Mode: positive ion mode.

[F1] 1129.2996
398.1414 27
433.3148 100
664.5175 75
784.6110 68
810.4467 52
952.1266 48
Ion formula probably C52H57O28+. This ion alone may not settle the call. Much of the strong signal is not assigned to this ion. Eluted at 45.8 min. Energy setting: 35.

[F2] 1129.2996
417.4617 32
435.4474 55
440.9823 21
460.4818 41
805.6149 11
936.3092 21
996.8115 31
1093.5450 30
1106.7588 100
Ion formula probably C52H57O28+. This ion alone may not settle the call. Much of the strong signal is not assigned to this ion. Eluted at 45.8 min. Energy setting: 35.

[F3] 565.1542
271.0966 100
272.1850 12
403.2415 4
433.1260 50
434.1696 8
Composition C26H29O14+; not identified further. This scan alone may not settle the call. (p = 0.95). Eluted at 45.7 min. Energy setting: 35.
Chance of each structure: Apiin, O=c1cc(-c2ccc(O)cc2)oc2cc(OC3OC(CO)C(O)C(O)C3OC3OCC(O)(CO)C3O)cc(O)c12 as [M+H]+: 22%; Pelargonidin 3-lathyroside, OCC1OC(Oc2cc3c(O)cc(O)cc3[o+]c2-c2ccc(O)cc2)C(OC2OCC(O)C(O)C2O)C(O)C1O as [M]+: 6%; other: 72%
Assigned peaks: m/z 271.0966 C16H15O4+

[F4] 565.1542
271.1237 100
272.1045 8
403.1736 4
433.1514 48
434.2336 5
Composition C26H29O14+; not identified further. This scan alone may not settle the call. Much of the strong signal is not assigned to this ion. Eluted at 45.9 min. Energy setting: 35.

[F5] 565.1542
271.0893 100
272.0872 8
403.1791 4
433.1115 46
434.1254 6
Ion formula probably C26H29O14+. This scan alone may not settle the call. Much of the strong signal is not assigned to this ion. Eluted at 45.7 min. Energy setting: 35.

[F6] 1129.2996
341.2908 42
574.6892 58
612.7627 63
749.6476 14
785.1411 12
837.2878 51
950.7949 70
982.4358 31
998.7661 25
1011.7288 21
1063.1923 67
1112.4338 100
Ion formula probably C52H57O28+. This ion alone may not settle the call. Much of the strong signal is not assigned to this ion. Eluted at 45.8 min. Energy setting: 35.

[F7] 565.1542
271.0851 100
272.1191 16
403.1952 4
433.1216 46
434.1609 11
Ion formula probably C26H29O14+. This scan alone may not settle the call. Much of the strong signal is not assigned to this ion. Eluted at 45.7 min. Energy setting: 35.

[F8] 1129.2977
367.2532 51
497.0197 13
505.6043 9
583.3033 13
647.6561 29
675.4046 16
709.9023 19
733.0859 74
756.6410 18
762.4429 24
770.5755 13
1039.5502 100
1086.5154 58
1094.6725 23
Ion formula probably C52H57O28+. This ion alone may not settle the call. Much of the strong signal is not assigned to this ion. Eluted at 45.7 min. Energy setting: 35.

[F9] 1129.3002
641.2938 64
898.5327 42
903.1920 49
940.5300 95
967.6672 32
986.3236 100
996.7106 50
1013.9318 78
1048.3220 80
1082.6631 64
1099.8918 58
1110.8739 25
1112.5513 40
Ion formula probably C52H57O28+. This ion alone may not settle the call. Much of the strong signal is not assigned to this ion. Eluted at 45.9 min. Energy setting: 35.

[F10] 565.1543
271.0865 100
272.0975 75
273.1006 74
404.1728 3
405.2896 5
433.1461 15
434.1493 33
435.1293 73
Ion formula probably C26H29O14+. This scan alone may not settle the call. Much of the strong signal is not assigned to this ion. Eluted at 45.8 min. Energy setting: 35.

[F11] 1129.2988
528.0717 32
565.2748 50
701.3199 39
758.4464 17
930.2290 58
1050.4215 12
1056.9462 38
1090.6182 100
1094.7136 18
Ion formula probably C52H57O28+. This ion alone may not settle the call. Much of the strong signal is not assigned to this ion. Eluted at 45.8 min. Energy setting: 35.

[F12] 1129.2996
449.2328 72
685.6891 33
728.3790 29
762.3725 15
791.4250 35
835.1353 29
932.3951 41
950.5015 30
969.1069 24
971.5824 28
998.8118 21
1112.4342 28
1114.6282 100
Ion formula probably C52H57O28+. This ion alone may not settle the call. Much of the strong signal is not assigned to this ion. Eluted at 45.8 min. Energy setting: 35.

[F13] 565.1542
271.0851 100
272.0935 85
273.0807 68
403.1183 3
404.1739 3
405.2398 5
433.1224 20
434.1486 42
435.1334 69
Ion formula probably C26H29O14+. This scan alone may not settle the call. Much of the strong signal is not assigned to this ion. Eluted at 45.8 min. Energy setting: 35.

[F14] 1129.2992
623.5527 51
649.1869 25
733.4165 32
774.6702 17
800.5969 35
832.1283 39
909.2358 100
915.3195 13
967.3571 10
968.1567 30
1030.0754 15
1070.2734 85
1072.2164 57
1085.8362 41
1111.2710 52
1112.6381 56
Ion formula probably C52H57O28+. This ion alone may not settle the call. Much of the strong signal is not assigned to this ion. Eluted at 45.8 min. Energy setting: 35.

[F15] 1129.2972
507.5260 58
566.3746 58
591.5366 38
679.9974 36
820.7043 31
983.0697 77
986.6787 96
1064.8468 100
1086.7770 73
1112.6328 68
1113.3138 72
Ion formula probably C52H57O28+. This ion alone may not settle the call. Much of the strong signal is not assigned to this ion. Eluted at 45.7 min. Energy setting: 35.

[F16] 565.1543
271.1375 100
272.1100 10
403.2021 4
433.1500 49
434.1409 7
Composition C26H29O14+; not identified further. This scan alone may not settle the call. Eluted at 45.8 min. Energy setting: 35.

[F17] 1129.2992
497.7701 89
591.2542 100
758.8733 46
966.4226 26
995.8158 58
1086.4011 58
Ion formula probably C52H57O28+. This ion alone may not settle the call. Much of the strong signal is not assigned to this ion. Eluted at 45.8 min. Energy setting: 35.

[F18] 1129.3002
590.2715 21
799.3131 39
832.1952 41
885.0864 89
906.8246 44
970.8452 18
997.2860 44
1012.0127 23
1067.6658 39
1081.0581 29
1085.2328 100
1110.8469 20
Ion formula probably C52H57O28+. This ion alone may not settle the call. Eluted at 45.9 min. Energy setting: 35.

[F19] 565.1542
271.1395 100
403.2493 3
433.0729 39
Ion formula probably C26H29O14+. This scan alone may not settle the call. Eluted at 45.7 min. Energy setting: 35.

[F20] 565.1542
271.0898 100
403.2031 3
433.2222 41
Ion formula probably C26H29O14+. This scan alone may not settle the call. Much of the strong signal is not assigned to this ion. Eluted at 45.7 min. Energy setting: 35.

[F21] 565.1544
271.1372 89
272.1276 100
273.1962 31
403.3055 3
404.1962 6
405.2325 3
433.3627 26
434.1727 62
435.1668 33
Composition C26H29O14+; not identified further. This scan alone may not settle the call. Eluted at 45.8 min. Energy setting: 35.

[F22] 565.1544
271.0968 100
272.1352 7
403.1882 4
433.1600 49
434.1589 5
Composition C26H29O14+; not identified further. This scan alone may not settle the call. (p = 0.95). Eluted at 45.8 min. Energy setting: 35.
Chance of each structure: Apiin, O=c1cc(-c2ccc(O)cc2)oc2cc(OC3OC(CO)C(O)C(O)C3OC3OCC(O)(CO)C3O)cc(O)c12 as [M+H]+: 22%; Pelargonidin 3-lathyroside, OCC1OC(Oc2cc3c(O)cc(O)cc3[o+]c2-c2ccc(O)cc2)C(OC2OCC(O)C(O)C2O)C(O)C1O as [M]+: 6%; other: 72%
Assigned peaks: m/z 271.0968 C16H15O4+

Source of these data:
Listed for the study as a whole: Petroselinum crispum, blank sample
Instrument: LTQ-FT (Thermo Fisher Scientific)
This injection: cultivar: Paramount; tissue: root; treatment: cultivation shelf grown; organism: Petroselinum crispum
Project: LC-MS analysis of parsley
